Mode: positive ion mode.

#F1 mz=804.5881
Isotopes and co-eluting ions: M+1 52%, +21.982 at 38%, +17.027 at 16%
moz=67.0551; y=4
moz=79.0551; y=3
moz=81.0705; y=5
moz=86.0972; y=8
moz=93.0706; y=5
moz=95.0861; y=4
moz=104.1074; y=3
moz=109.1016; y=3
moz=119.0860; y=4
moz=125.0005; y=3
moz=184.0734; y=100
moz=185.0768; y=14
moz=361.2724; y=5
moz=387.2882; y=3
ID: Ion formula probably C47H83NO7P+. tR 180 s. Energy setting: 30.
Assigned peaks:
m/z 184.0734 C5H15NO4P+
m/z 93.0706 C7H9+
m/z 86.0972 C5H12N+
m/z 81.0705 C6H9+

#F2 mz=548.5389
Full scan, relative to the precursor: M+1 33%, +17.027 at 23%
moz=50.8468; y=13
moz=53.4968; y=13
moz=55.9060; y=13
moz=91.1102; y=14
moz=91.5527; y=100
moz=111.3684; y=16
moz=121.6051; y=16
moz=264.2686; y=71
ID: Ion formula probably C36H70NO2+. Much of the strong signal is not assigned to this ion. tR 183 s. Energy setting: 30.

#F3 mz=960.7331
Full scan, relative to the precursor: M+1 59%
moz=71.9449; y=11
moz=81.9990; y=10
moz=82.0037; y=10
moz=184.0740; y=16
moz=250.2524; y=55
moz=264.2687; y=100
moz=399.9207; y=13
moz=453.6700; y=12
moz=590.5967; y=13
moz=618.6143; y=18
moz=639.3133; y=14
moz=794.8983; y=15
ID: Likely the lipid Hex2Cer 41:1;O2 (C53H101NO13, [M+H]+). tR 186 s. Energy setting: 30.

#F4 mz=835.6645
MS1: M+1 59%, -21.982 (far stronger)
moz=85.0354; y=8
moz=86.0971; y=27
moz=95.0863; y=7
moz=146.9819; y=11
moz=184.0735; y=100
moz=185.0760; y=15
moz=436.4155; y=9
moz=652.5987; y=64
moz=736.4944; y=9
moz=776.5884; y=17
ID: Ion formula probably C47H93N2NaO6P+. tR 188 s. Energy setting: 30.
Assigned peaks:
m/z 146.9819 C2H5NaO4P+
m/z 95.0863 C7H11+
m/z 86.0971 C5H12N+

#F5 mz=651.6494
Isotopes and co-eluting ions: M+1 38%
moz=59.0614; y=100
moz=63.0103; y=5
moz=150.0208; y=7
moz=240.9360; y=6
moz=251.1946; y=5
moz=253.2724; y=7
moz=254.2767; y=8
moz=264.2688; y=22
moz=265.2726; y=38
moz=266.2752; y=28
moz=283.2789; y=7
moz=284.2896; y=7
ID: Ion formula probably C42H84NO3+. What was isolated is the M+1 isotope of that ion. tR 192 s. Energy setting: 30.

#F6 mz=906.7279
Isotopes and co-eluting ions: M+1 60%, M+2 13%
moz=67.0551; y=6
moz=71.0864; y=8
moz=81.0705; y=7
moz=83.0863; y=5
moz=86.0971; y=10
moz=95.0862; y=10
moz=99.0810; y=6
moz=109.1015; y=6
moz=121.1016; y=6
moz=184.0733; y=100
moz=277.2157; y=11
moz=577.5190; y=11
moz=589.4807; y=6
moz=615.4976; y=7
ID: Not annotated. tR 195 s. Energy setting: 30.

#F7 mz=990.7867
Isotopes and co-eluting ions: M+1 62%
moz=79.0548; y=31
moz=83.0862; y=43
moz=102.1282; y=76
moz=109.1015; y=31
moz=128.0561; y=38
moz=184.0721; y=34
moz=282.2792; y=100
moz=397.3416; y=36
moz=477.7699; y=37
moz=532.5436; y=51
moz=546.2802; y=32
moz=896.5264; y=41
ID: Ion formula probably C59H109NO8P+. tR 197 s. Energy setting: 30.
Assigned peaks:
m/z 282.2792 C18H36NO+
m/z 109.1015 C8H13+
m/z 102.1282 C6H16N+
m/z 83.0862 C6H11+
m/z 79.0548 C6H7+

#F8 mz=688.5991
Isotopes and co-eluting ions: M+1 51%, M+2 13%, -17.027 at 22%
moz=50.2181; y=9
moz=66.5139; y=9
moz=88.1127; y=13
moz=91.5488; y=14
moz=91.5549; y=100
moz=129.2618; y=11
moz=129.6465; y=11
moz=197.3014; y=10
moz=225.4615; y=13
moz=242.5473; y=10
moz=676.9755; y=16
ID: Ion formula C42H83KNO3+; adduct and structure open. This ion alone may not settle the call. Much of the strong signal is not assigned to this ion. tR 199 s. Energy setting: 30.

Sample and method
Organism or sample type: Homo sapiens
Mass spectrometer: Thermo Q Exactive Orbitrap
Sample: method: reversed-phase C18, positive mode; clinical group: maple syrup urine disease; extract: methanol; material: whole blood; sample source: Whole blood; chromatography: Reversed phase; Phenomenex Kinetex C18 (30 x 2.1mm,1.7um)
Dataset: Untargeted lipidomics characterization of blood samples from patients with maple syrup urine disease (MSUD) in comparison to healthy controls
